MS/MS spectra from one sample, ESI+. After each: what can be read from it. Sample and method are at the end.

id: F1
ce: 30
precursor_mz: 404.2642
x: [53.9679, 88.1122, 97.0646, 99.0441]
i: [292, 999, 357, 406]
Ion formula probably C20H38NO7+. (p = 0.86). RT 28.0 min.
Peaks: 88.1122 C5H14N+; 97.0646 C6H9O+; 99.0441 C5H7O2+

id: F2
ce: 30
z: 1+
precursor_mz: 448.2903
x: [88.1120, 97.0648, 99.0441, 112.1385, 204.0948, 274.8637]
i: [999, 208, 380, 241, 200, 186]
Ion formula probably C22H42NO8+. (p = 0.51). RT 28.0 min.
Peaks: 88.1120 C5H14N+; 97.0648 C6H9O+; 99.0441 C5H7O2+

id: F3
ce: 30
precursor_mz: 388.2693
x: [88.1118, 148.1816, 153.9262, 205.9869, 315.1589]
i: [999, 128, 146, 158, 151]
Ion formula probably C20H38NO6+. A better scan would help confirm this. (p = 0.87). RT 28.0 min.
Peaks: 88.1118 C5H14N+

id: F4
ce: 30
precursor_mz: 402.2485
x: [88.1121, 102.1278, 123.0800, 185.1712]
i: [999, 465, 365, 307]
Ion formula probably C20H36NO7+. A better scan would help confirm this. (p = 0.74) The spectrum may be mixed. RT 28.0 min.
Peaks: 88.1121 C5H14N+; 102.1278 C6H16N+; 123.0800 C8H11O+

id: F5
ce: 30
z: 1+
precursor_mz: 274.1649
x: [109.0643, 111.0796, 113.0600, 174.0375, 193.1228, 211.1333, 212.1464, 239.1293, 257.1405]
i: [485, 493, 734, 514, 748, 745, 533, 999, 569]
Likely formula C13H20O5 ([M+NH4]+, ion C13H24NO5+). (p = 0.93). RT 28.0 min.
Peaks: 109.0643 C7H9O+; 111.0796 C7H11O+; 113.0600 C6H9O2+; 193.1228 C12H17O2+; 211.1333 C12H19O3+

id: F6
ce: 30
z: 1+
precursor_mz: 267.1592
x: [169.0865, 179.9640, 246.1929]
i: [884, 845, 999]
Composition C15H23O4+; not identified further. A better scan would help confirm this. Some main peaks are unassigned, so the spectrum may be mixed. RT 28.0 min.

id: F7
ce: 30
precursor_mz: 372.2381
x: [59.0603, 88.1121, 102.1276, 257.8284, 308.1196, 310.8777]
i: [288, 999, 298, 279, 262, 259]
Ion formula probably C19H34NO6+. A better scan would help confirm this. (p = 0.88) The spectrum may be mixed. RT 28.0 min.
Peaks: 88.1121 C5H14N+; 102.1276 C6H16N+

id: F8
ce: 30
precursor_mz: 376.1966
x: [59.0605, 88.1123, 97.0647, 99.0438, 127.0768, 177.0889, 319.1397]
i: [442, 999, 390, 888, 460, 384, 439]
Ion formula probably C17H30NO8+. A better scan would help confirm this. (p = 0.84) The spectrum may be mixed. RT 28.0 min.
Peaks: 97.0647 C6H9O+; 99.0438 C5H7O2+

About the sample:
Species: Caenorhabditis elegans
Instrument: Thermo Orbitrap ID-X Tribrid
Sample: genotype: osm-8(dr170) mutant; medium: NGM plates with OP50, 51 mM NaCl; method: positive mode lipidomics, C18; material: whole worms (day 1 adults); time: day 1 adult; sample source: C.Elegans tissue
Study: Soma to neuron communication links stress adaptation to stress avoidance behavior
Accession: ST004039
